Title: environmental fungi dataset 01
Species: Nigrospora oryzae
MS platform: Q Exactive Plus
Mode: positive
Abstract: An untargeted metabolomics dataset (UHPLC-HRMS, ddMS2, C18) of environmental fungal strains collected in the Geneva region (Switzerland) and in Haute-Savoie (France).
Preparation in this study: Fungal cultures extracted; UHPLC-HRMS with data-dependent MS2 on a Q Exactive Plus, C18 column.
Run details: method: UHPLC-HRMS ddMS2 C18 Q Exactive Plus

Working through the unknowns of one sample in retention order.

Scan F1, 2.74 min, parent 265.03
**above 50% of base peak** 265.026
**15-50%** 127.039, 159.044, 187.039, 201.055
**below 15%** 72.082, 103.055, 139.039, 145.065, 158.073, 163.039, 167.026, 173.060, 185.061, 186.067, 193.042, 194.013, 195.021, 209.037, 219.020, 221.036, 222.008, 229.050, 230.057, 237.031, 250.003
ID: Probably not a sample metabolite as such: calcium adduct ion, CaC12H14O2Cl+.

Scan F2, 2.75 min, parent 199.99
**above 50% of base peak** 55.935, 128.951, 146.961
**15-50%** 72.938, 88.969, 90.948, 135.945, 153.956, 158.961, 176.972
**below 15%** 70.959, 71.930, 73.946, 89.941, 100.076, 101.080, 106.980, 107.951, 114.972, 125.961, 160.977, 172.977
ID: Likely inorganic or metal-containing ion.

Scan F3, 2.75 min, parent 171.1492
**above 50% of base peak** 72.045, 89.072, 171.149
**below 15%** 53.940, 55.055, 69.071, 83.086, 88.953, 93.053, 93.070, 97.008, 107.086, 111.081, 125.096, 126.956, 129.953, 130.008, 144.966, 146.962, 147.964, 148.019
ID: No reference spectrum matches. No confident formula. Fragments with one fitting formula: 89.072 C3H9N2O+, 69.071 C5H9+.

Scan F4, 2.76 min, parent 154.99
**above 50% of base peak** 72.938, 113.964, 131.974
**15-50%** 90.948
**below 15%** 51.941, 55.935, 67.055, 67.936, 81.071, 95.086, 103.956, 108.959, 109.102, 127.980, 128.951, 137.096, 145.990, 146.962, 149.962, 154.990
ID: Likely inorganic or metal-containing ion.

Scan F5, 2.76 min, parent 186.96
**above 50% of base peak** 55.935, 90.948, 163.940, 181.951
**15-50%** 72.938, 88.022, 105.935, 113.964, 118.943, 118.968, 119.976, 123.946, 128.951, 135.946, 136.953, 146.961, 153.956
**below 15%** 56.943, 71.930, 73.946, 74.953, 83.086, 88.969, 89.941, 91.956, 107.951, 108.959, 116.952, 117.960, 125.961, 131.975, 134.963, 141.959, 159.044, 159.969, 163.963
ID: Likely inorganic or metal-containing ion.

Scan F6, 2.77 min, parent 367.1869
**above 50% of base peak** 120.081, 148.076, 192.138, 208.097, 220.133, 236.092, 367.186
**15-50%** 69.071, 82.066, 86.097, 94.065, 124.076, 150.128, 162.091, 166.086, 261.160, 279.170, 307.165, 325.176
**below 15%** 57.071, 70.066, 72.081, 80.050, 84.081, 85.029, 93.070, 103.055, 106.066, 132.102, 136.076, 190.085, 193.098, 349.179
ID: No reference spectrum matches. No confident formula. Fragments with one fitting formula: 150.128 C10H16N+, 148.076 C9H10NO+, 136.076 C8H10NO+, 124.076 C7H10NO+, 120.081 C8H10N+, 94.065 C6H8N+, 86.097 C5H12N+, 85.029 C4H5O2+, 84.081 C5H10N+. Possible markers: 120.081 (phenylalanine immonium), 86.097 (leucine or isoleucine immonium).

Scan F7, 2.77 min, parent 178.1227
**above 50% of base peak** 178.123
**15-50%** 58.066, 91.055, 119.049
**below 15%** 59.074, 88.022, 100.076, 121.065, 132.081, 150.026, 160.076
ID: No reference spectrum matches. No confident formula. Fragments with one fitting formula: 121.065 C8H9O+, 100.076 C5H10NO+, 91.055 C7H7+. Possible markers: 91.055 (benzyl or tropylium).

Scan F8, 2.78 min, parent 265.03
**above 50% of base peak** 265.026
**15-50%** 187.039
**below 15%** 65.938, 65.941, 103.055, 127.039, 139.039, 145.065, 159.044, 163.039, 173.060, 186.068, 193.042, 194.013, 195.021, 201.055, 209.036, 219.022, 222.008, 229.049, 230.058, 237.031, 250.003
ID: Probably not a sample metabolite as such: calcium adduct ion, CaC12H14O2Cl+.

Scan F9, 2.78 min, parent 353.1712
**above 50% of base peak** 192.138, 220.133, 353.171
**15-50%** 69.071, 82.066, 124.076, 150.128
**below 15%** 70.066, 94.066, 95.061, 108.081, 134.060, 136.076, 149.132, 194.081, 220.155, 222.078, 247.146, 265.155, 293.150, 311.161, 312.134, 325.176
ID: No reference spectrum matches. No confident formula. Fragments with one fitting formula: 150.128 C10H16N+, 149.132 C11H17+, 136.076 C8H10NO+, 124.076 C7H10NO+, 94.066 C6H8N+.

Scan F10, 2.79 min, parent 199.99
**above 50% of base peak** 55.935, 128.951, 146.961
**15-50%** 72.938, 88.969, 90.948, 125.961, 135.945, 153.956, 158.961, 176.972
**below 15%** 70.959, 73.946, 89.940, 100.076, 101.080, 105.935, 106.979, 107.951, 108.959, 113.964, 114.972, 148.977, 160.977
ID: Likely inorganic or metal-containing ion.

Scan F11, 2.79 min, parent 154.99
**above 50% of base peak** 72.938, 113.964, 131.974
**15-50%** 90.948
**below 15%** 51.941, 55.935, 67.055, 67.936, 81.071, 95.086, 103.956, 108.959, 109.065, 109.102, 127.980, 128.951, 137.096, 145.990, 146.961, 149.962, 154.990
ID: Likely inorganic or metal-containing ion.

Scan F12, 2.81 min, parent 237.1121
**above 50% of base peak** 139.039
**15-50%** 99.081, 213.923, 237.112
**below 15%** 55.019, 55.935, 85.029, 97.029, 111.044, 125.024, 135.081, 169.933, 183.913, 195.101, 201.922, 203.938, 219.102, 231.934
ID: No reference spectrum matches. No confident formula. Fragments with one fitting formula: 139.039 C7H7O3+, 125.024 C6H5O3+, 99.081 C6H11O+, 85.029 C4H5O2+.

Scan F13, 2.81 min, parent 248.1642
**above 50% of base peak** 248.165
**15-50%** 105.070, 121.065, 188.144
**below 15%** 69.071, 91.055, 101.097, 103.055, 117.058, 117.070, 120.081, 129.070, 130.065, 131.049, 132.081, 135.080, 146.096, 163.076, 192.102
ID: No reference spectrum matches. No confident formula. Fragments with one fitting formula: 146.096 C10H12N+, 132.081 C9H10N+, 129.070 C10H9+, 121.065 C8H9O+, 120.081 C8H10N+, 105.070 C8H9+, 103.055 C8H7+, 101.097 C6H13O+, 91.055 C7H7+. Possible markers: 120.081 (phenylalanine immonium).

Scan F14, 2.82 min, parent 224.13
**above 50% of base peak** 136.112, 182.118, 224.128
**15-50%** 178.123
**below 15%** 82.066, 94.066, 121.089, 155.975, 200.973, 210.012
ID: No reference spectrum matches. No confident formula. Fragments with one fitting formula: 136.112 C9H14N+, 94.066 C6H8N+.

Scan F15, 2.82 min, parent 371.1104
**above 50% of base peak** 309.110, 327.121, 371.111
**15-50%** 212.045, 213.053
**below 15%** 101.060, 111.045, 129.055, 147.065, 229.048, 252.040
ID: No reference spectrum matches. No confident formula. Fragments with one fitting formula: 147.065 C6H11O4+, 129.055 C6H9O3+.

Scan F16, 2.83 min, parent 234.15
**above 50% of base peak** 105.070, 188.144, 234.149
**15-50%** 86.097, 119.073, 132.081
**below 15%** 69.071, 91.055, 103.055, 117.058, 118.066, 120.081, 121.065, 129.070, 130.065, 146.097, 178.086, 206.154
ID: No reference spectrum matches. No confident formula. Fragments with one fitting formula: 132.081 C9H10N+, 129.070 C10H9+, 120.081 C8H10N+, 118.066 C8H8N+, 105.070 C8H9+, 91.055 C7H7+.
